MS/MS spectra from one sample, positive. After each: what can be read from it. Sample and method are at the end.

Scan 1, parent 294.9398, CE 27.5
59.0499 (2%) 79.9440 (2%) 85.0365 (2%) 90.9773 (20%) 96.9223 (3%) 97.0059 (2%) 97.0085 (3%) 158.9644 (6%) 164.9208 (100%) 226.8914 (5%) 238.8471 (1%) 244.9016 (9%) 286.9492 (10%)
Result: Reads as inorganic or metal-containing ion. A better scan would help confirm this. (p = 0.78) The spectrum may be mixed. Eluted at 33.4 min.

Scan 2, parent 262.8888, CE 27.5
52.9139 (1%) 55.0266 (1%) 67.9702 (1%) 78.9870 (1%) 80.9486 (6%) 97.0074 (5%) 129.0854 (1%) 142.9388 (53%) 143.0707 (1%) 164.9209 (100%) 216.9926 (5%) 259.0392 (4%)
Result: Reads as inorganic or metal-containing ion. (p = 0.80). Eluted at 33.4 min.

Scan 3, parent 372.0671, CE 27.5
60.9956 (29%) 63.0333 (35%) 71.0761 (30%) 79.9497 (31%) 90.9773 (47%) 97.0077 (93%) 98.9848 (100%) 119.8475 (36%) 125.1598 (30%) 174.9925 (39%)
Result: Reads as inorganic or metal-containing ion. A better scan would help confirm this. (p = 0.78). Eluted at 33.4 min.

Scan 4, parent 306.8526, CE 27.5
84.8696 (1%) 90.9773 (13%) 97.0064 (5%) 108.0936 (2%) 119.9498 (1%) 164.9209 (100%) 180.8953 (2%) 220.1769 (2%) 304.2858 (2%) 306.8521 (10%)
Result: Reads as inorganic or metal-containing ion. (p = 0.80). Eluted at 33.4 min.

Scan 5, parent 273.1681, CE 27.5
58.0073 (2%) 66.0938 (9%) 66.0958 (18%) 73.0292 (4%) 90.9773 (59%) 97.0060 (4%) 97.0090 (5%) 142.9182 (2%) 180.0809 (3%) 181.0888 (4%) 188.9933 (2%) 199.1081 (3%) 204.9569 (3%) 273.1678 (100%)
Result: Reads as inorganic or metal-containing ion. A better scan would help confirm this. (p = 0.78) The spectrum may be mixed. Eluted at 33.4 min.

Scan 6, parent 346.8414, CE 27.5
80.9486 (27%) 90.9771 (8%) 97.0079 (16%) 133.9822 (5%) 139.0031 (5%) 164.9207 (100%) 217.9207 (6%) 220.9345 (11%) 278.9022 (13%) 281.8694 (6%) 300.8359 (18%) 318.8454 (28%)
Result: Reads as inorganic or metal-containing ion. (p = 0.80). Eluted at 33.4 min.

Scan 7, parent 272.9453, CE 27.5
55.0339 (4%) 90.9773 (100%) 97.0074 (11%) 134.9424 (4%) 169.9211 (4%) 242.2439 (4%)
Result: Reads as inorganic or metal-containing ion. (p = 0.65) The spectrum may be mixed. Eluted at 33.4 min.

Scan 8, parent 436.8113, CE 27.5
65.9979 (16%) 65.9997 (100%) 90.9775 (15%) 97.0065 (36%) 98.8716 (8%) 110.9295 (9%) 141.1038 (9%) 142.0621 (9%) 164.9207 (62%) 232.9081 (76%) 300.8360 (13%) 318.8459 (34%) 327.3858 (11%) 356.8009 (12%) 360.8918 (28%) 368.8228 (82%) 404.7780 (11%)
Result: Reads as inorganic or metal-containing ion. (p = 0.80) The spectrum may be mixed. Eluted at 33.4 min.

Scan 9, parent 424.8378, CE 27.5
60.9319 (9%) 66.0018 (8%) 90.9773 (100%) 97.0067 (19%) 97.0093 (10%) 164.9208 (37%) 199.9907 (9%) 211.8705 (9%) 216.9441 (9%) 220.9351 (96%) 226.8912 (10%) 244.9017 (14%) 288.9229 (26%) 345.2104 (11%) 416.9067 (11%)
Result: Reads as inorganic or metal-containing ion. (p = 0.80) The spectrum may be mixed. Eluted at 33.4 min.

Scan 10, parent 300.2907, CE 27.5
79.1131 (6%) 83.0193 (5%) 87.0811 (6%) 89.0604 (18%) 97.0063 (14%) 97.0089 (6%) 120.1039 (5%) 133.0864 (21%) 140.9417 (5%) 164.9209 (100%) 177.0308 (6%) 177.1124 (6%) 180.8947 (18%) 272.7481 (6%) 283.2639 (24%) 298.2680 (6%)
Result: Best ion formula, uncertain: C18H38NO2+. Some main peaks are unassigned, so the spectrum may be mixed. The spectrum may be mixed. Eluted at 33.4 min.

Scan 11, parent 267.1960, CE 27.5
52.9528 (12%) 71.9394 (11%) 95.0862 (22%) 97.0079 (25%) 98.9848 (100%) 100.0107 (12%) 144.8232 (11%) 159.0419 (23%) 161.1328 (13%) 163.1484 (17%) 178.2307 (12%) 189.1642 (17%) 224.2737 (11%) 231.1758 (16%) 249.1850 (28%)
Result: Best ion formula, uncertain: C16H27O3+. A better scan would help confirm this. Some main peaks are unassigned, so the spectrum may be mixed. The spectrum may be mixed. Eluted at 33.4 min.

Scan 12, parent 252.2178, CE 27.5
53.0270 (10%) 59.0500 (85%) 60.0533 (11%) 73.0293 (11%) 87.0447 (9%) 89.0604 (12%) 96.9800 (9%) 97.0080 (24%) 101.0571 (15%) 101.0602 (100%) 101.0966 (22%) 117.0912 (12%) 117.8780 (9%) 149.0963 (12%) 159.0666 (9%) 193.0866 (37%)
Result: No annotation. The spectrum may be mixed. Eluted at 33.4 min.

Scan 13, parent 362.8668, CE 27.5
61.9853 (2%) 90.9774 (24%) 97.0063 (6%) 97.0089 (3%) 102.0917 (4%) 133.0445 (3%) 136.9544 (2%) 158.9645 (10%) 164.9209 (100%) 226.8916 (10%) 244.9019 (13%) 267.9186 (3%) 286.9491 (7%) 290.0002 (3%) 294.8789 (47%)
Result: Reads as inorganic or metal-containing ion. (p = 0.80). Eluted at 33.4 min.

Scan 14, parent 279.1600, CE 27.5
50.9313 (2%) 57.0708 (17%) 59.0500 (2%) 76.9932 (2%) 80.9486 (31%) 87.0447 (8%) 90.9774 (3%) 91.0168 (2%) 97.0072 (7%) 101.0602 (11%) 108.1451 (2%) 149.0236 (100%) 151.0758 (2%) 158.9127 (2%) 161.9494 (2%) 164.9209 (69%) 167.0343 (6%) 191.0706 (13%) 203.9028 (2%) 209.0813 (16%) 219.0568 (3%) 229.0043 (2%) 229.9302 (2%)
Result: Best ion formula, uncertain: C16H23O4+. A better scan would help confirm this. (p = 0.83) The spectrum may be mixed. Eluted at 33.4 min.
Fragment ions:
- m/z 57.0708 C4H9+
- m/z 87.0447 C4H7O2+ loss of C12H16O2
- m/z 101.0602 C5H9O2+ loss of C11H14O2
- m/z 149.0236 C8H5O3+ loss of C8H18O
- m/z 167.0343 C8H7O4+ loss of C8H16
- m/z 191.0706 C11H11O3+ loss of C5H12O
- m/z 209.0813 C11H13O4+ loss of C5H10

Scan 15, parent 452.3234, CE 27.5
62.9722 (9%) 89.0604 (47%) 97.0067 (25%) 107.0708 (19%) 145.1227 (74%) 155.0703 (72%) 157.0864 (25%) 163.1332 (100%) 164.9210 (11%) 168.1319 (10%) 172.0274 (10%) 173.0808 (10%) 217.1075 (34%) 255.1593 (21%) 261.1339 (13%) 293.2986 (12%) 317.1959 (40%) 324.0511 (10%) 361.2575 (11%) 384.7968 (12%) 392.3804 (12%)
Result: [M+NH4]+ of C22H42O8; best candidate, uncertain: Bis[2-(2-butoxyethoxy)ethyl] hexandioate, CCCCOCCOCCOC(=O)CCCCC(=O)OCCOCCOCCCC. (p = 0.68). Eluted at 33.4 min.
Structure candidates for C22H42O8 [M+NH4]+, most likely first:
- Bis[2-(2-butoxyethoxy)ethyl] hexandioate, CCCCOCCOCCOC(=O)CCCCC(=O)OCCOCCOCCCC (0.68)
- none of these (0.32)
Fragment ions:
- m/z 89.0604 C4H9O2+
- m/z 107.0708 C4H11O3+
- m/z 145.1227 C8H17O2+
- m/z 155.0703 C8H11O3+
- m/z 157.0864 C8H13O3+
- m/z 163.1332 C8H19O3+
- m/z 173.0808 C8H13O4+
- m/z 217.1075 C10H17O5+

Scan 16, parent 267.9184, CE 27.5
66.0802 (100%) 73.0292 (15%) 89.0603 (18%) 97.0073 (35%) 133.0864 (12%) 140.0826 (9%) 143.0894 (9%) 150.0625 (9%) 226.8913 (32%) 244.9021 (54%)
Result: Reads as inorganic or metal-containing ion. A better scan would help confirm this. (p = 0.78) The spectrum may be mixed. Eluted at 33.4 min.

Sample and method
Organism: Homo sapiens
MS platform: Thermo Q Exactive Orbitrap
Preparation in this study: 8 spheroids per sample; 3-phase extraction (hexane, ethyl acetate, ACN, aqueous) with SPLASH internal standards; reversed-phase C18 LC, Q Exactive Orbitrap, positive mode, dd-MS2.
Run details: extract: hexane phase; treatment: adipogenic differentiation cocktail; strain: TERT-hWA; time: day 19; method: hexane phase; reversed phase C18; positive mode; material: Adipocyte spheroids
Title: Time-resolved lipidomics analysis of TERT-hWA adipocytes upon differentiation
